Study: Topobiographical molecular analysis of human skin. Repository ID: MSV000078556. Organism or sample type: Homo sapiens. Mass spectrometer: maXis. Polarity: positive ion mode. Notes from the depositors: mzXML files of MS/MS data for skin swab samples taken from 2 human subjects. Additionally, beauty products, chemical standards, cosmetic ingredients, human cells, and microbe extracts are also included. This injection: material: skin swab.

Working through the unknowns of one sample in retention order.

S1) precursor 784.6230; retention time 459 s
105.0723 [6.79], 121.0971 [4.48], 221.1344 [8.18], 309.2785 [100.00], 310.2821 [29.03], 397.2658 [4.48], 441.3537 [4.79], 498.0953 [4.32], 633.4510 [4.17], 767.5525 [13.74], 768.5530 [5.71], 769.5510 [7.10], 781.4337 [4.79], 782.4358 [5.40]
Tentatively the lipid PA O-42:4 (C45H83O7P, [M+NH4]+).
Peak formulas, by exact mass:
- 309.2785: C20H37O2+

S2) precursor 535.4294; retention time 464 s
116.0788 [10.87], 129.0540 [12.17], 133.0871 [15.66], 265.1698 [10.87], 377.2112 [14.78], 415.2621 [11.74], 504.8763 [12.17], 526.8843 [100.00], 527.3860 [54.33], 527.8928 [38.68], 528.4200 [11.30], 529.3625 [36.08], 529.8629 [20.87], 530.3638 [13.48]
Best ion formula, uncertain: C28H59N2O7+. This ion alone may not settle the call.

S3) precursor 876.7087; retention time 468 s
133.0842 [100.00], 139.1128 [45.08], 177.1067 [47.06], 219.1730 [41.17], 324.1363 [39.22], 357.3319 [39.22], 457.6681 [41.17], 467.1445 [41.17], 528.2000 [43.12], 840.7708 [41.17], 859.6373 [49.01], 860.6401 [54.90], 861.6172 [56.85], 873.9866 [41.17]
Best ion formula, uncertain: C56H94NO6+.

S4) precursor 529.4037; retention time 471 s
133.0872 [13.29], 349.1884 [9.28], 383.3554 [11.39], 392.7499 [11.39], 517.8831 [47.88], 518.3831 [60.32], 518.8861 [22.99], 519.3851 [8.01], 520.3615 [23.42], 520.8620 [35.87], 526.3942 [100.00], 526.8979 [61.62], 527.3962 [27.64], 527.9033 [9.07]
Best ion formula, uncertain: C28H58NaO7+. This ion alone may not settle the call. Some main peaks are unassigned, so the spectrum may be mixed.

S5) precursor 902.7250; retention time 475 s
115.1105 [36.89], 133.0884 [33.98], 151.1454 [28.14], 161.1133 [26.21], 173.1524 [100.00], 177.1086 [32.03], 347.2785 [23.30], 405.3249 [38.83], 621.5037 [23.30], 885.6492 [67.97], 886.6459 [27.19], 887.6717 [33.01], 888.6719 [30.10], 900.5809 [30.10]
Best ion formula, uncertain: C58H96NO6+.

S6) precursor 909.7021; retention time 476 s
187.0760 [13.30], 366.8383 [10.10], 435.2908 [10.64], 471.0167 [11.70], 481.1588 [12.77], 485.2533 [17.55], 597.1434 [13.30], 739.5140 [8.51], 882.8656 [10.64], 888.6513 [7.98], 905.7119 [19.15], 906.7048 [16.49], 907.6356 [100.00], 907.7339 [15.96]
Best ion formula, uncertain: C58H94NaO6+. This ion alone may not settle the call.

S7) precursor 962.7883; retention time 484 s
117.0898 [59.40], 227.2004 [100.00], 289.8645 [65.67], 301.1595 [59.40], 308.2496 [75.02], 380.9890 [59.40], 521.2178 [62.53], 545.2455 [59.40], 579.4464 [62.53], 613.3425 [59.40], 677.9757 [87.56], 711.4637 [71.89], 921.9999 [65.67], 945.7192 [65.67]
Best ion formula, uncertain: C54H108NO12+. This ion alone may not settle the call.

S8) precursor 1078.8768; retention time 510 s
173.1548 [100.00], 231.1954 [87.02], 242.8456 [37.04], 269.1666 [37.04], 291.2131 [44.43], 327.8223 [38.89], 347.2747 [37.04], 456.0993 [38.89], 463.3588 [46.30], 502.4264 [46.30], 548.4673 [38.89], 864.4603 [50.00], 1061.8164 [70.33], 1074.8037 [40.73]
Best ion formula, uncertain: C71H116NO6+. A better scan would help confirm this.
